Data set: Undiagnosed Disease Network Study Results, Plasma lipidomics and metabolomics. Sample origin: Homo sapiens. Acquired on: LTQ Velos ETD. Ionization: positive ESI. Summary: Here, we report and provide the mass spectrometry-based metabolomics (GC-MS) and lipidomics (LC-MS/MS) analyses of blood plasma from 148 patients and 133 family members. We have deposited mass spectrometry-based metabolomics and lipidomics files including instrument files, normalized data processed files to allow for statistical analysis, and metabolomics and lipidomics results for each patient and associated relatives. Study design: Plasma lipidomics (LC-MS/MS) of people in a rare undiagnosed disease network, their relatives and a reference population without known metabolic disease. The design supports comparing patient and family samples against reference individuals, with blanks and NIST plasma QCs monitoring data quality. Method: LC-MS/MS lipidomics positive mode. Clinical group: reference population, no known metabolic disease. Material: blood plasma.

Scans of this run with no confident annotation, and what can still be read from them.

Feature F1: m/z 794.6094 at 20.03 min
184.1185 → 100
611.6030 → 14 C42H77NO+•
735.5906 → 90 C44H82NO5P+•
736.6675 → 4
Best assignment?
Ion formula probably C46H85NO7P+. Class: Glycerophospholipids. A better scan would help confirm this.

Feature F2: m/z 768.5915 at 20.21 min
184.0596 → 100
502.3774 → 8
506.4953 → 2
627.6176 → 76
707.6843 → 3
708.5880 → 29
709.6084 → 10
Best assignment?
Ion formula probably C44H83NO7P+. A better scan would help confirm this.

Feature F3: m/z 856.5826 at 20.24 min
146.9821 → 31 C2H5NaO4P+
469.2698 → 2
513.2388 → 4 C27H39NaO6P+
651.5361 → 18
673.5177 → 100
797.5115 → 15 C45H75NaO8P+ loss of C3H9N
856.5841 → 3 precursor
What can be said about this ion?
Tentatively the lipid PC 40:6 (C48H84NO8P, [M+Na]+).

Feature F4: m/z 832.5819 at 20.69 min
146.9820 → 39 C2H5NaO4P+
341.3057 → 7 C21H41O3+
489.2384 → 5 C25H39NaO6P+
627.5356 → 15
649.5177 → 100
650.5271 → 2
773.5100 → 17 C43H75NaO8P+ loss of C3H9N
832.5836 → 4 precursor
Annotation?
Tentatively the lipid PC 38:4 (C46H84NO8P, [M+Na]+).

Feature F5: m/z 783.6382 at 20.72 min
184.0409 → 100
599.5280 → 2
723.5532 → 22 C42H78NO6P+•
724.5505 → 12
765.6778 → 17
Best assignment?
Probably SM 40:3;O2, C45H87N2O6P, as [M+H]+. A better scan would help confirm this.

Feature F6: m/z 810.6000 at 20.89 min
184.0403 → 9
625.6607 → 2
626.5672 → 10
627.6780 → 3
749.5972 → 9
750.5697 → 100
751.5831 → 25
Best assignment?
Ion formula probably C46H85NO8P+. A better scan would help confirm this. Much of the strong signal is not assigned to this ion.

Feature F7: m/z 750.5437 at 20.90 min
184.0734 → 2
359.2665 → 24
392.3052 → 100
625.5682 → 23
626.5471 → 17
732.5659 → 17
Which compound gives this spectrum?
C43H77NO7P+; most likely C43H78NO8P as [M+H-H2O]+. No structure assigned.

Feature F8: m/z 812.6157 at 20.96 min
184.0508 → 100
185.0639 → 5
628.7590 → 4
671.6549 → 2
751.7607 → 12
752.6108 → 46 C45H85O6P+•
753.6747 → 5
Best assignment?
Ion formula probably C46H87NO8P+.

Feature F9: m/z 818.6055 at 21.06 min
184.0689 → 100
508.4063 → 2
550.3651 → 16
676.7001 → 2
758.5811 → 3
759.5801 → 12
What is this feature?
Ion formula probably C48H85NO7P+.

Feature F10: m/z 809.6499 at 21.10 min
184.0812 → 33
625.5809 → 11
626.5662 → 9
749.5923 → 100 C44H82N2O5P+ loss of C3H8O
750.5287 → 65
791.7040 → 7
Annotation?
Tentatively the lipid SM 42:4;O2 (C47H89N2O6P, [M+H]+). A better scan would help confirm this.

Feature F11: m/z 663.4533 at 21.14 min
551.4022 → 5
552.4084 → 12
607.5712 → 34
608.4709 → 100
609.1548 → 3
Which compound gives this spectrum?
The ion is C42H64O4P+. A better scan would help confirm this. Much of the strong signal is not assigned to this ion.

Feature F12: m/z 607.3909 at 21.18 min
383.1410 → 4
439.2039 → 30 C26H32O4P+
495.2665 → 100 C30H40O4P+
551.3297 → 20 C34H48O4P+ loss of C4H8
Identity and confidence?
C38H56O4P+; most likely C38H55O4P as [M+H]+. No structure assigned.
Candidates for C38H55O4P [M+H]+, with the chance of each: CC(C)(C)c1ccc(OP(=O)(Oc2ccc(C(C)(C)C)cc2C(C)(C)C)Oc2ccc(C(C)(C)C)cc2C(C)(C)C)cc1 (in silico) 16%; (2-tert-butylphenyl) bis(2,4-ditert-butylphenyl) phosphate, CC(C)(C)c1ccc(OP(=O)(Oc2ccccc2C(C)(C)C)Oc2ccc(C(C)(C)C)cc2C(C)(C)C)c(C(C)(C)C)c1 4%; other 80%

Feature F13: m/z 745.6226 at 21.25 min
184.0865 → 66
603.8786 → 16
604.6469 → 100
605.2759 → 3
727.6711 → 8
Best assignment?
Ion formula probably C42H86N2O6P+.

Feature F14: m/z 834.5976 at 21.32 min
146.9821 → 82 C2H5NaO4P+
184.0738 → 3
469.2704 → 2
491.2545 → 6 C25H41NaO6P+
629.5518 → 36
630.5560 → 9
651.5332 → 100
652.5372 → 25
775.5263 → 24 C43H77NaO8P+ loss of C3H9N
776.5306 → 7
834.6011 → 7 precursor
What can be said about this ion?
Ion formula probably C46H86NNaO8P+. Class: Glycerophospholipids.

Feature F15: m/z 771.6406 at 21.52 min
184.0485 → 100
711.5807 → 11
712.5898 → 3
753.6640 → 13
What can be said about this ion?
Ion formula probably C44H88N2O6P+. A better scan would help confirm this.

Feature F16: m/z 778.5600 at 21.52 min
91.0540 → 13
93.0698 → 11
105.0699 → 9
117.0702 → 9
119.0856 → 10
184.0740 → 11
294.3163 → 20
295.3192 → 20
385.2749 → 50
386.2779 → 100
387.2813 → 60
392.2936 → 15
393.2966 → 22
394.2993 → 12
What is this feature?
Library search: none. No confident formula. Low-mass fragments fit 119.0856 C9H11+, 117.0702 C9H9+, 105.0699 C8H9+, 93.0698 C7H9+, 91.0540 C7H7+.

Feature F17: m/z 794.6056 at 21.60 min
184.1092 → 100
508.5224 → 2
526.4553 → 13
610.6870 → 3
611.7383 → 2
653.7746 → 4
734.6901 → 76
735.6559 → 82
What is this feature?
Ion formula probably C46H85NO7P+. Much of the strong signal is not assigned to this ion.

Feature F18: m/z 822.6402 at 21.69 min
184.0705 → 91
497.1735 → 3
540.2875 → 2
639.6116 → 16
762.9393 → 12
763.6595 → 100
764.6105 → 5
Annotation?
Ion formula probably C48H89NO7P+. A better scan would help confirm this.

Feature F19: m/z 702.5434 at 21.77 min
313.3190 → 3
339.3398 → 24
364.3011 → 100 C26H38N+
390.3107 → 22
392.2826 → 3
684.6297 → 19
Annotation?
C39H77NO7P+; most likely C39H76NO7P as [M+H]+. No structure assigned. A better scan would help confirm this.

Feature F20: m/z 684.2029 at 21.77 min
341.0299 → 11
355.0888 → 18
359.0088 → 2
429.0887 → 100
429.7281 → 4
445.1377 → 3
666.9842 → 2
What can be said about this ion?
Likely siloxane background ion. A better scan would help confirm this.

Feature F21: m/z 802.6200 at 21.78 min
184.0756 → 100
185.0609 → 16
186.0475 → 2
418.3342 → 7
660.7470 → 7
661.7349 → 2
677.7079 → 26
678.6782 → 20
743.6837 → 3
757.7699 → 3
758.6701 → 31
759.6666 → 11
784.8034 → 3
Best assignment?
Ion formula probably C45H87NO8P+. The selected precursor is its M+2 isotope peak.

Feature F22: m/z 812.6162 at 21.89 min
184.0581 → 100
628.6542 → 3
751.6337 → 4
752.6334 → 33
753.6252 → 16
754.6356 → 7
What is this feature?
The ion is C46H87NO8P+. A better scan would help confirm this.

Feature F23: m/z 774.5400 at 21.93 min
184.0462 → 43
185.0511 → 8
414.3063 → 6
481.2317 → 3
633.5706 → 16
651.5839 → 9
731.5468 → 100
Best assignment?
Ion formula probably C43H78NNaO7P+. A better scan would help confirm this. Much of the strong signal is not assigned to this ion.

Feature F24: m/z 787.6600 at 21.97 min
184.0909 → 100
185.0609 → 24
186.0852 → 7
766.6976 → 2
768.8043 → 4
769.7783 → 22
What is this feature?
Ion formula probably C45H90N2O6P+. The selected precursor is its M+2 isotope peak.

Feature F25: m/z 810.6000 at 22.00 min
146.9822 → 100 C2H5NaO4P+
184.0738 → 41
265.2533 → 2
467.2545 → 6 C23H41NaO6P+
605.5520 → 47
606.5558 → 13
627.5329 → 75
628.5374 → 22
751.5253 → 24 C41H77NaO8P+ loss of C3H9N
752.5314 → 8
810.6007 → 9 precursor
What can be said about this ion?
The ion is C44H86NNaO8P+. A better scan would help confirm this.

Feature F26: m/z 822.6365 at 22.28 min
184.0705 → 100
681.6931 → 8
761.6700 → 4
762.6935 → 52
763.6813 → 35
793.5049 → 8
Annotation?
Ion formula probably C48H89NO7P+. A better scan would help confirm this.

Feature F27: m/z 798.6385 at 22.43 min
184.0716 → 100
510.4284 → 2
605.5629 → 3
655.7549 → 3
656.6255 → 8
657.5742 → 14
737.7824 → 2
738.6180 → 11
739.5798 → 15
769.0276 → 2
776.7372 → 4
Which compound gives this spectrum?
Ion formula probably C46H89NO7P+.

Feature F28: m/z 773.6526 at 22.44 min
184.0382 → 100 C4H11NO5P+
631.7007 → 6
632.6534 → 33
755.7261 → 19
Which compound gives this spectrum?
Tentatively the lipid PE-Cer 42:1;O2 (C44H89N2O6P, [M+H]+). A better scan would help confirm this.

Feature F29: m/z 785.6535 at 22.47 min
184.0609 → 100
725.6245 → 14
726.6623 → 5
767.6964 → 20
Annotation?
The ion is C45H90N2O6P+.
